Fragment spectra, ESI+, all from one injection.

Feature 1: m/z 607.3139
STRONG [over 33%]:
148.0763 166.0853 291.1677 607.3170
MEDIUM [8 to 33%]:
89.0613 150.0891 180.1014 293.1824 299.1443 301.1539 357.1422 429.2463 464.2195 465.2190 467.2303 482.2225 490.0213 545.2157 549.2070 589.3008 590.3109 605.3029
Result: Mass differences fit H2O to 589.3008. Retention time: 4.4 min.

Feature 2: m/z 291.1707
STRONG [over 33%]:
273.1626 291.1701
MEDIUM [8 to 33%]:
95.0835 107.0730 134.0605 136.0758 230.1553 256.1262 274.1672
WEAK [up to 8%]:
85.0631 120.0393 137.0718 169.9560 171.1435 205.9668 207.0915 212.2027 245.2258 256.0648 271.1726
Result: Tentative composition C16H23N2O3+. This scan alone may not settle the call. Retention time: 4.4 min.

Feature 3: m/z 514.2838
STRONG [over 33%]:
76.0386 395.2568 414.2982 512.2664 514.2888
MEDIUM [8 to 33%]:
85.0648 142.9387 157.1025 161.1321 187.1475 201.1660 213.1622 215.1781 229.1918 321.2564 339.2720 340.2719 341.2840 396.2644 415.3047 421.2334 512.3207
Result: By mass alone: 161.1321 C12H17+, 85.0648 C5H9O+, 76.0386 C2H6NO2+. Retention time: 4.4 min.

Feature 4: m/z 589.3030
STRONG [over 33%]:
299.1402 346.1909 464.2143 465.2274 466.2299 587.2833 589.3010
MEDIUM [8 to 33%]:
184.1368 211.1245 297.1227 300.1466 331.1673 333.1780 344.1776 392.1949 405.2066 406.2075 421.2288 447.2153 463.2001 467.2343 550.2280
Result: Tentative composition C33H41N4O6+. Retention time: 4.4 min.

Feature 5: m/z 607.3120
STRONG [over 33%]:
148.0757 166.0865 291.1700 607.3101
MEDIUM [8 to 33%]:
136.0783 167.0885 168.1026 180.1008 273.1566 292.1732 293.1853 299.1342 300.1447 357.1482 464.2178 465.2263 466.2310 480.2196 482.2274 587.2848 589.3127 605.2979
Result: C33H43N4O7+; most likely C33H42N4O7 as [M+H]+. No structure assigned. Retention time: 4.4 min.
Assigned peaks: 607.3101: C33H43N4O7+ (precursor) | 482.2274: C26H32N3O6+ | 466.2310: C26H32N3O5+ | 465.2263: C28H33O6+ | 357.1482: C24H21O3+ | 300.1447: C17H20N2O3+• | 299.1342: C12H19N4O5+ | 293.1853: C16H25N2O3+ | 291.1700: C16H23N2O3+ | 180.1008: C10H14NO2+ | 166.0865: C9H12NO2+ | 148.0757: C9H10NO+

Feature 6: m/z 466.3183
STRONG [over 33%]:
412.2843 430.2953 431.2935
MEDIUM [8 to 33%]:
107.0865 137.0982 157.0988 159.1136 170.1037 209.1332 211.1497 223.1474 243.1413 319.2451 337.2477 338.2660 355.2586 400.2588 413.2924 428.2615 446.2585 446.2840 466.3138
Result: Ion formula C26H44NO6+; adduct and structure open. This scan alone may not settle the call. Retention time: 4.4 min.
Assigned peaks: 466.3138: C26H44NO6+ (precursor) | 430.2953: C26H40NO4+ (loss of 2 H2O) | 413.2924: C26H39NO3+• | 412.2843: C26H38NO3+ (loss of 3 H2O) | 223.1474: C17H19+

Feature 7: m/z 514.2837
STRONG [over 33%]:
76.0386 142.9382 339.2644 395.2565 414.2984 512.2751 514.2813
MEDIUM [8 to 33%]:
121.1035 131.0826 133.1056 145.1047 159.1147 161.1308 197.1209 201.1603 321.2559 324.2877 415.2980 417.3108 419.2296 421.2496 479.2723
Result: Tentatively Sulfoglycolithocholic acid, CC(CCC(=O)NCC(=O)O)C1CCC2C3CCC4CC(OS(=O)(=O)O)CCC4(C)C3CCC12C (C26H43NO7S, [M+H]+). Retention time: 4.4 min.

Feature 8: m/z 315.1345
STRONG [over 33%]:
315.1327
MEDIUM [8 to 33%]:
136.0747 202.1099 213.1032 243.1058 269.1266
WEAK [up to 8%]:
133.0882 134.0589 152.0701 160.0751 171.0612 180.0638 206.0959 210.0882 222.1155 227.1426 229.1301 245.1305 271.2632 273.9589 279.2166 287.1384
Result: Tentative composition C17H19N2O4+. This scan alone may not settle the call. Retention time: 4.4 min.

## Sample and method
Source: Homo sapiens
Mass spectrometer: maXis
Study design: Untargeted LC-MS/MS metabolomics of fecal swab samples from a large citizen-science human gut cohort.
Material: feces
Extract: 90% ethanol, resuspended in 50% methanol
Clinical group: unhealthy (not otherwise specified)
Project: AmericanGut3K dataset
Repository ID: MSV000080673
